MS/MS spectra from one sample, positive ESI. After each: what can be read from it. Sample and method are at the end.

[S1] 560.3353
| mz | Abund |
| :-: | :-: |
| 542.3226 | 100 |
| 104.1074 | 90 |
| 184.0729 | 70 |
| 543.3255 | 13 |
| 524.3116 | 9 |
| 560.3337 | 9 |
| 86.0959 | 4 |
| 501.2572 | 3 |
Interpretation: Likely the lipid LPC 20:4;O (C28H50NO8P, [M+H]+). Elutes at 2087 s.
Fragment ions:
  86.0959 C5H12N+
  104.1074 C5H14NO+
  184.0729 C5H15NO4P+
  524.3116 C28H47NO6P+ loss of 2 H2O
  542.3226 C28H49NO7P+ loss of H2O
  560.3337 C28H51NO8P+ (precursor)

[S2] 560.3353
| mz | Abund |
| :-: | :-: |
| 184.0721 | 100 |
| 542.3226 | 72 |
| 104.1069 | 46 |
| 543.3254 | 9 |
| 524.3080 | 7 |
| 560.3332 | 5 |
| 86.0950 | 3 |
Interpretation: Likely the lipid LPC 20:4;O (C28H50NO8P, [M+H]+). Elutes at 2053 s.
Fragment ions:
  104.1069 C5H14NO+
  184.0721 C5H15NO4P+
  542.3226 C28H49NO7P+ loss of H2O
  560.3332 C28H51NO8P+ (precursor)

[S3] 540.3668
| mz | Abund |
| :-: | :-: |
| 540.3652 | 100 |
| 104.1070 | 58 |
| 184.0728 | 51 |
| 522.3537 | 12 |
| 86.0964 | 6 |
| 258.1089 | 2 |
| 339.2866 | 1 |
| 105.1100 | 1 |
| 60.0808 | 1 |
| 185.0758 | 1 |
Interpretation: Likely formula C26H54NO8P ([M+H]+, ion C26H55NO8P+). Likely class: Glycerophospholipids. Elutes at 2166 s.
Fragment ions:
  86.0964 C5H12N+
  104.1070 C5H14NO+
  184.0728 C5H15NO4P+
  522.3537 C26H53NO7P+ loss of H2O
  540.3652 C26H55NO8P+ (precursor)

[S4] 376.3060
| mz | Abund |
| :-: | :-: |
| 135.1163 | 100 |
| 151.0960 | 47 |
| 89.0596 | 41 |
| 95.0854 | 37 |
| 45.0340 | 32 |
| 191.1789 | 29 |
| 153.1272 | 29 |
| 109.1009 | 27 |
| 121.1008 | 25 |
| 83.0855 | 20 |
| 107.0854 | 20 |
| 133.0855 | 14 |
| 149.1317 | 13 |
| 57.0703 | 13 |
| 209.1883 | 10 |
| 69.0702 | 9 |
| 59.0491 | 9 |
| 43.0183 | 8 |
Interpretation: Likely formula C20H38O5 ([M+NH4]+, ion C20H42NO5+). Elutes at 2021 s.
Fragment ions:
  43.0183 C2H3O+
  45.0340 C2H5O+
  57.0703 C4H9+
  59.0491 C3H7O+
  69.0702 C5H9+
  83.0855 C6H11+
  95.0854 C7H11+
  107.0854 C8H11+
  109.1009 C8H13+
  121.1008 C9H13+
  135.1163 C10H15+
  149.1317 C11H17+
  151.0960 C6H15O4+
  153.1272 C10H17O+
  191.1789 C14H23+

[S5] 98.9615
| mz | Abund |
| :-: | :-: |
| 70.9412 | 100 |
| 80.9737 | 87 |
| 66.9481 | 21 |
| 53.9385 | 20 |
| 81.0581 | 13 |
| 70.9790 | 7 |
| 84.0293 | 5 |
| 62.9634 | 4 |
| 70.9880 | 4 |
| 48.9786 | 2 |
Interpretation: Likely inorganic or metal-containing ion. Elutes at 2161 s.

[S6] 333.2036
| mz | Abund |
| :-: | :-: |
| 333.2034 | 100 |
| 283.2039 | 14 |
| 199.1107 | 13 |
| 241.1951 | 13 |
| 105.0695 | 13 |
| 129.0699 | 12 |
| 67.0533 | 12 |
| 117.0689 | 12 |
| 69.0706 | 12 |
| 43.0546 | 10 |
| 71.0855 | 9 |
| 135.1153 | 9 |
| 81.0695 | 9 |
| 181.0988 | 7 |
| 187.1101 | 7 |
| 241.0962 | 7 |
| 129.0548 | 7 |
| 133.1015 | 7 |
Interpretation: Best ion formula, uncertain: C18H30NaO4+. Elutes at 2126 s.
Fragment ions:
  43.0546 C3H7+
  67.0533 C5H7+
  69.0706 C5H9+
  71.0855 C5H11+
  81.0695 C6H9+
  105.0695 C8H9+
  117.0689 C9H9+
  129.0548 C6H9O3+
  129.0699 C10H9+
  133.1015 C10H13+
  241.1951 C18H25+ loss of H5NaO4
  333.2034 C18H30NaO4+ (precursor)

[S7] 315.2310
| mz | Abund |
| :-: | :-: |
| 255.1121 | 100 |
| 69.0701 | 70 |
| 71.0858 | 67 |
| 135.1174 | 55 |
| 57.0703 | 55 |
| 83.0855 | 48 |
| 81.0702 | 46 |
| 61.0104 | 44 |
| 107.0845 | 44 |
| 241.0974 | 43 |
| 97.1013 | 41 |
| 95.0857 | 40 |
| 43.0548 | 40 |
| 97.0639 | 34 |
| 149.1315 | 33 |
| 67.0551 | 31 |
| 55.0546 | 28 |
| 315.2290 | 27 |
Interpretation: Best ion formula, uncertain: C21H31O2+. Elutes at 2143 s.
Fragment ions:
  43.0548 C3H7+
  55.0546 C4H7+
  57.0703 C4H9+
  69.0701 C5H9+
  71.0858 C5H11+
  81.0702 C6H9+
  83.0855 C6H11+
  95.0857 C7H11+
  97.0639 C6H9O+
  97.1013 C7H13+
  107.0845 C8H11+
  135.1174 C10H15+
  149.1315 C11H17+
  315.2290 C21H31O2+ (precursor)

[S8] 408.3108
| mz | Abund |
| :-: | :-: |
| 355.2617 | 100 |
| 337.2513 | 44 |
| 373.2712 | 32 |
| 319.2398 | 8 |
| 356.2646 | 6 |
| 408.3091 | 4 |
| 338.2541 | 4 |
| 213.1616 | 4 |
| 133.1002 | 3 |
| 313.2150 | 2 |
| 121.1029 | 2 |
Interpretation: Likely 7alpha-hydroxy-3-oxo-5beta-cholan-24-oate, CC(CCC(=O)O)C1CCC2C3C(O)CC4CC(=O)CCC4(C)C3CCC12C or a close isomer (C24H38O4, [M+NH4]+). Elutes at 2155 s.
Chance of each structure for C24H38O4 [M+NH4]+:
  12alpha-hydroxy-3-oxo-5beta-cholan-24-oate, CC(CCC(=O)O)C1CCC2C3CCC4CC(=O)CCC4(C)C3CC(O)C12C: 0.28
  7alpha-hydroxy-3-oxo-5beta-cholan-24-oate, CC(CCC(=O)O)C1CCC2C3C(O)CC4CC(=O)CCC4(C)C3CCC12C: 0.21
  CC(CCC(=O)O)C1CCC2C3CC(=O)C4CC(O)CCC4(C)C3CCC12C: 0.03
  none of these: 0.48
Fragment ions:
  319.2398 C24H31+ loss of H11NO4
  337.2513 C24H33O+ loss of H9NO3
  355.2617 C24H35O2+ loss of 2 H2O + NH3
  373.2712 C24H37O3+ loss of H2O + NH3
  408.3091 C24H42NO4+ (precursor)

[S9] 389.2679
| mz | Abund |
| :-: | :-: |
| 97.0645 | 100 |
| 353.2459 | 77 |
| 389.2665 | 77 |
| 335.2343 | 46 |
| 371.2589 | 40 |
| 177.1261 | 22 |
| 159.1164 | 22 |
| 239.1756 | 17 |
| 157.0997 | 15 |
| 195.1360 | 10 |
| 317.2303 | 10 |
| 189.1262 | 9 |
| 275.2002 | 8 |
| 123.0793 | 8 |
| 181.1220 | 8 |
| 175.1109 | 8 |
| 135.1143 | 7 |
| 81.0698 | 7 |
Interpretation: Likely 7alpha-hydroxy-3-oxochol-4-en-24-oate, CC(CCC(=O)O)C1CCC2C3C(O)CC4=CC(=O)CCC4(C)C3CCC12C or a close isomer (C24H36O4, [M+H]+). Likely class: Steroids and steroid derivatives. Elutes at 2006 s.
Chance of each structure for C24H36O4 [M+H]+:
  7alpha-hydroxy-3-oxochol-4-en-24-oate, CC(CCC(=O)O)C1CCC2C3C(O)CC4=CC(=O)CCC4(C)C3CCC12C: 0.43
  6beta-Hydroxy-3-oxochol-4-en-24-oic Acid, CC(CCC(=O)O)C1CCC2C3CC(O)C4=CC(=O)CCC4(C)C3CCC12C: 0.05
  CC(CCC(=O)O)C1CCC2C3CCC4=CC(=O)CCC4(C)C3(O)CCC12C: 0.04
  none of these: 0.48
Fragment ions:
  81.0698 C6H9+
  97.0645 C6H9O+
  123.0793 C8H11O+
  159.1164 C12H15+
  175.1109 C12H15O+
  177.1261 C12H17O+
  181.1220 C11H17O2+
  189.1262 C13H17O+
  275.2002 C18H27O2+
  353.2459 C24H33O2+ loss of 2 H2O
  371.2589 C24H35O3+ loss of H2O
  389.2665 C24H37O4+ (precursor)

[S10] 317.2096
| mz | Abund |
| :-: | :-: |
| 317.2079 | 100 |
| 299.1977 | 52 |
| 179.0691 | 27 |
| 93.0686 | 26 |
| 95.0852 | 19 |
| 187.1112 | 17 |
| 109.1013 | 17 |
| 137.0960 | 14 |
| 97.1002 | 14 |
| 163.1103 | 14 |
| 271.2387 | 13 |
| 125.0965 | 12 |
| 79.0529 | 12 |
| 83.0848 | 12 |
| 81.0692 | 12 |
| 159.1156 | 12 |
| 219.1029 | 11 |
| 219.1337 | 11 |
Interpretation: Mass differences fit H2O to 299.1977. Fragments with one fitting formula: 137.0960 C9H13O+, 125.0965 C8H13O+, 109.1013 C8H13+, 97.1002 C7H13+, 95.0852 C7H11+, 83.0848 C6H11+, 81.0692 C6H9+. Elutes at 2127 s.

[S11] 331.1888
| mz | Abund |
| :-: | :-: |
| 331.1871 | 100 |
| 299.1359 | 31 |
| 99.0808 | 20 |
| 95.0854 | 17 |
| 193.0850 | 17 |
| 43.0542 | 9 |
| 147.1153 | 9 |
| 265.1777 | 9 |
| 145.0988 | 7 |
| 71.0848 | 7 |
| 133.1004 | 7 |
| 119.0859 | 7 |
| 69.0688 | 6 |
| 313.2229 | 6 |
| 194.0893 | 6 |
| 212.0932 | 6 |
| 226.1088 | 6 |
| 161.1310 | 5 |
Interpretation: Fragments with one fitting formula: 133.1004 C10H13+, 119.0859 C9H11+, 99.0808 C6H11O+, 95.0854 C7H11+, 71.0848 C5H11+, 43.0542 C3H7+. Elutes at 2089 s.

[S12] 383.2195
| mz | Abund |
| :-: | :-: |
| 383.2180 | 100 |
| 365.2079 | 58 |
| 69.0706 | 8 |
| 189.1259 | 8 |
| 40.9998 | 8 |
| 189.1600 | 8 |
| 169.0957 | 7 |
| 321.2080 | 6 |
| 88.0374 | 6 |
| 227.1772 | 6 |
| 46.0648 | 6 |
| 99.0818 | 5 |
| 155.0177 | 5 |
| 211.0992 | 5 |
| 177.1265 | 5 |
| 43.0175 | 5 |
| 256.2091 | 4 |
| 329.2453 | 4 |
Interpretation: Best ion formula, uncertain: C22H32NaO4+. Elutes at 1991 s.
Fragment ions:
  40.9998 H2NaO+
  43.0175 C2H3O+
  69.0706 C5H9+
  177.1265 C12H17O+
  365.2079 C22H30NaO3+ loss of H2O
  383.2180 C22H32NaO4+ (precursor)

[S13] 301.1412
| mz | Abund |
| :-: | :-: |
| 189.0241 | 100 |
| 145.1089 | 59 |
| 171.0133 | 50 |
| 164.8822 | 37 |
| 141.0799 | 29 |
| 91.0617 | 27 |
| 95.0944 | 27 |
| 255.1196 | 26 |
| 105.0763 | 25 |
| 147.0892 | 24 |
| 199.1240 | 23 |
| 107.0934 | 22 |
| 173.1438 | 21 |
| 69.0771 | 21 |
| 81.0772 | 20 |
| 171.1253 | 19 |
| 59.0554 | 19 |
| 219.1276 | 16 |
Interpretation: Unassigned. Elutes at 2031 s.

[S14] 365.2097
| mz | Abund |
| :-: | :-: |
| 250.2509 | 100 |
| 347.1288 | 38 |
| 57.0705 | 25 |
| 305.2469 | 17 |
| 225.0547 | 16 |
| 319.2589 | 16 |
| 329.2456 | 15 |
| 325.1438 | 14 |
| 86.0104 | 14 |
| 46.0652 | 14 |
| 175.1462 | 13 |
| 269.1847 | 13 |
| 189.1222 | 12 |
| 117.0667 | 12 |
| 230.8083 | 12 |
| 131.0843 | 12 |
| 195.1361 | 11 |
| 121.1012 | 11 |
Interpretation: Fragments with one fitting formula: 121.1012 C9H13+, 57.0705 C4H9+, 46.0652 C2H8N+. Elutes at 2147 s.

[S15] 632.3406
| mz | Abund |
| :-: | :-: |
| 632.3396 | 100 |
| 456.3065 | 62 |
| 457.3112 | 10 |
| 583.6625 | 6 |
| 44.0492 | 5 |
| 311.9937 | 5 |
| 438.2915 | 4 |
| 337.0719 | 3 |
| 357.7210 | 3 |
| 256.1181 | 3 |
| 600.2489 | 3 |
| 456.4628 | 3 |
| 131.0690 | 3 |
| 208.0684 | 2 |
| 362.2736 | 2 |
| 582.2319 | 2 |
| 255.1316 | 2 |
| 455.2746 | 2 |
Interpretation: Best ion formula, uncertain: C32H51NNaO10+. Elutes at 2074 s.
Fragment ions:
  44.0492 C2H6N+
  131.0690 C6H11O3+
  256.1181 C12H18NO5+
  456.3065 C26H43NNaO4+
  632.3396 C32H51NNaO10+ (precursor)

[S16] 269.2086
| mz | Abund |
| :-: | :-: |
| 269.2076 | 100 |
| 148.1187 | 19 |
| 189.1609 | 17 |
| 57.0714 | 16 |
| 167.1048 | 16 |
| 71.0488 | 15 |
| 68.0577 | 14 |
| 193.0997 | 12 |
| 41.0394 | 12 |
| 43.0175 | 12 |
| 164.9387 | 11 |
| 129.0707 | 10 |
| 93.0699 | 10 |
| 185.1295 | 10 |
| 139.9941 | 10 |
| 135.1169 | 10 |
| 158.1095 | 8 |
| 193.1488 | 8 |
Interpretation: Best ion formula, uncertain: C14H30NaO3+. This ion alone may not settle the call. Elutes at 2166 s.

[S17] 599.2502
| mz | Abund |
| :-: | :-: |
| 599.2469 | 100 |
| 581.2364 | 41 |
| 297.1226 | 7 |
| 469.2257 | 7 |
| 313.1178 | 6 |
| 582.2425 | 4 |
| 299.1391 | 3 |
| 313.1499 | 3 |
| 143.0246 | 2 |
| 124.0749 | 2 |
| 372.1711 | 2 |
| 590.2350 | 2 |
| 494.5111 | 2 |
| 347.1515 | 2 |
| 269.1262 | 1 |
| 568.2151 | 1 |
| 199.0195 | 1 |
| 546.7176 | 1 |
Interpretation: Best ion formula, uncertain: C33H35N4O7+. Elutes at 2013 s.
Fragment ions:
  124.0749 C7H10NO+
  297.1226 C17H17N2O3+
  299.1391 C17H19N2O3+
  313.1178 C17H17N2O4+
  313.1499 C13H21N4O5+
  469.2257 C30H31NO4+•
  581.2364 C33H33N4O6+ loss of H2O
  599.2469 C33H35N4O7+ (precursor)

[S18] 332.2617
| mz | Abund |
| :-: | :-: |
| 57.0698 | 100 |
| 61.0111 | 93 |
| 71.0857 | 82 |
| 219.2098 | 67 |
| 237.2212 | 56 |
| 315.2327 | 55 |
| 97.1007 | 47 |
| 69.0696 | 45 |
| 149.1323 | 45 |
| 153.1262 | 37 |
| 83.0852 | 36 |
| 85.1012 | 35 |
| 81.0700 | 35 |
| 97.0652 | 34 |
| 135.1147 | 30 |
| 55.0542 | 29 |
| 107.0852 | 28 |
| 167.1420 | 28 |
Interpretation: Candidate ion formulas, none certain: C18H38NO2S+ (score 0.49, explains 82%). Fragments with one fitting formula: 107.0852 C8H11+, 97.1007 C7H13+, 97.0652 C6H9O+, 85.1012 C6H13+, 83.0852 C6H11+, 81.0700 C6H9+, 71.0857 C5H11+, 69.0696 C5H9+, 57.0698 C4H9+, 55.0542 C4H7+. Elutes at 2145 s.

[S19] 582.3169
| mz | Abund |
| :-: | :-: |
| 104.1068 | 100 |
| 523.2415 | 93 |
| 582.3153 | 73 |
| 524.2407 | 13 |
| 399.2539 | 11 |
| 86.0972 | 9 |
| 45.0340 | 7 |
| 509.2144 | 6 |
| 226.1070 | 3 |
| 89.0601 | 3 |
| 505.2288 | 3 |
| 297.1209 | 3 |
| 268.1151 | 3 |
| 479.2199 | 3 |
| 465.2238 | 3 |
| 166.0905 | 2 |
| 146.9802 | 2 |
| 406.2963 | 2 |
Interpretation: A weak lead: PC 20:3, C28H50NO8P, [M+Na]+. Elutes at 2082 s.
Fragment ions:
  45.0340 C2H5O+
  104.1068 C5H14NO+
  399.2539 C25H35O4+
  523.2415 C25H41NaO8P+ loss of C3H9N
  582.3153 C28H50NNaO8P+ (precursor)

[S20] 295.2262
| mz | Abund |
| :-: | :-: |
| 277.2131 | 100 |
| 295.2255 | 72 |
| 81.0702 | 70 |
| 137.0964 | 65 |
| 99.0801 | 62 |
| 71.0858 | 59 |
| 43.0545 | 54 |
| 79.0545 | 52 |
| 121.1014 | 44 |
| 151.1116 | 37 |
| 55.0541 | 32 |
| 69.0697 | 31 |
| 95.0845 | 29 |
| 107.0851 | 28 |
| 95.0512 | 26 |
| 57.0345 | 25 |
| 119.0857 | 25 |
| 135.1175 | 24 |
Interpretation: Likely formula C18H30O3 ([M+H]+, ion C18H31O3+). Elutes at 2000 s.
Fragment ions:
  43.0545 C3H7+
  55.0541 C4H7+
  69.0697 C5H9+
  71.0858 C5H11+
  79.0545 C6H7+
  81.0702 C6H9+
  95.0845 C7H11+
  99.0801 C6H11O+
  107.0851 C8H11+
  119.0857 C9H11+
  121.1014 C9H13+
  135.1175 C10H15+
  137.0964 C9H13O+
  151.1116 C10H15O+
  295.2255 C18H31O3+ (precursor)

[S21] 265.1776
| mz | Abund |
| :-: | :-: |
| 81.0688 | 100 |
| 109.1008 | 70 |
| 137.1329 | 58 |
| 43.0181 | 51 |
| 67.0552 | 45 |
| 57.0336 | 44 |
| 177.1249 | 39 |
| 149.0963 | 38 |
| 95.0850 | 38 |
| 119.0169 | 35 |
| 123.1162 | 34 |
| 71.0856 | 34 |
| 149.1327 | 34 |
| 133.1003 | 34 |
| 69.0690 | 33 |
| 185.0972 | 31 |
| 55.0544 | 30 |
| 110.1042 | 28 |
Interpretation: Fragments with one fitting formula: 137.1329 C10H17+, 133.1003 C10H13+, 123.1162 C9H15+, 109.1008 C8H13+, 95.0850 C7H11+, 71.0856 C5H11+, 69.0690 C5H9+, 57.0336 C3H5O+, 55.0544 C4H7+, 43.0181 C2H3O+. Elutes at 2139 s.

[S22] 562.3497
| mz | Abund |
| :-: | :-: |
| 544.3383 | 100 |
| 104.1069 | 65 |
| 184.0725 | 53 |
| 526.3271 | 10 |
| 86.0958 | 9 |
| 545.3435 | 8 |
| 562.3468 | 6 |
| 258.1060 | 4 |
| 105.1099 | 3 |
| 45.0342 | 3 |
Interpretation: Likely the lipid PC 20:2 (C28H52NO8P, [M+H]+). Elutes at 2112 s.
Fragment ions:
  86.0958 C5H12N+
  104.1069 C5H14NO+
  184.0725 C5H15NO4P+
  526.3271 C28H49NO6P+ loss of 2 H2O
  544.3383 C28H51NO7P+ loss of H2O
  562.3468 C28H53NO8P+ (precursor)

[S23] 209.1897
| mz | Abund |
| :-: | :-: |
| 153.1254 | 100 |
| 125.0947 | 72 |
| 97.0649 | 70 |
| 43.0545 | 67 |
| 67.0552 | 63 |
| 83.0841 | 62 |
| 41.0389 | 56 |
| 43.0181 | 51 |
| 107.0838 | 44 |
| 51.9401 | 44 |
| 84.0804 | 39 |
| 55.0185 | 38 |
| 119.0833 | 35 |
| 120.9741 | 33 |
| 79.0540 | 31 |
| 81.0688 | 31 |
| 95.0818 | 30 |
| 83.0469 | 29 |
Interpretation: Fragments with one fitting formula: 97.0649 C6H9O+, 79.0540 C6H7+, 55.0185 C3H3O+, 43.0545 C3H7+, 43.0181 C2H3O+, 41.0389 C3H5+. Elutes at 1990 s.

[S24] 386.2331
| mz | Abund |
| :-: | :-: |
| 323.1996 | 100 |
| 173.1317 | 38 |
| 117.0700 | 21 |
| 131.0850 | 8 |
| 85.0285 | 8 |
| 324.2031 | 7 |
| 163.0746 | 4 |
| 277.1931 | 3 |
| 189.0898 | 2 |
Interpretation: Tentatively CC(C(=O)O)c1ccc(CCCCCc2ccc(C(C)C(=O)O)cc2)cc1 (C23H28O4, [M+NH4]+). Elutes at 2105 s.
Chance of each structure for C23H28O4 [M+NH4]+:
  CC(C(=O)O)c1ccc(CCCCCc2ccc(C(C)C(=O)O)cc2)cc1: 0.54
  2-[4-[7-[4-(carboxymethyl)phenyl]heptyl]phenyl]acetic acid, O=C(O)Cc1ccc(CCCCCCCc2ccc(CC(=O)O)cc2)cc1: 0.09
  CC(C(=O)O)c1ccc(CC(C)(C)Cc2ccc(C(C)C(=O)O)cc2)cc1: 0.05
  none of these: 0.32
Fragment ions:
  85.0285 C4H5O2+
  117.0700 C9H9+
  131.0850 C10H11+
  173.1317 C13H17+
  323.1996 C22H27O2+ loss of CH5NO2

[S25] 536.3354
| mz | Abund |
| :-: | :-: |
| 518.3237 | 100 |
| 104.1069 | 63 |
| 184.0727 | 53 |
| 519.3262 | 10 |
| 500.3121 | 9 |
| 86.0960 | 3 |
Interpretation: Likely formula C26H50NO8P ([M+H]+, ion C26H51NO8P+). Likely class: Glycerophospholipids. Elutes at 2018 s.
Fragment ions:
  104.1069 C5H14NO+
  184.0727 C5H15NO4P+
  500.3121 C26H47NO6P+ loss of 2 H2O
  518.3237 C26H49NO7P+ loss of H2O

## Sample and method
Source: Homo sapiens
Acquired on: 6545 Q-TOF LC/MS
Data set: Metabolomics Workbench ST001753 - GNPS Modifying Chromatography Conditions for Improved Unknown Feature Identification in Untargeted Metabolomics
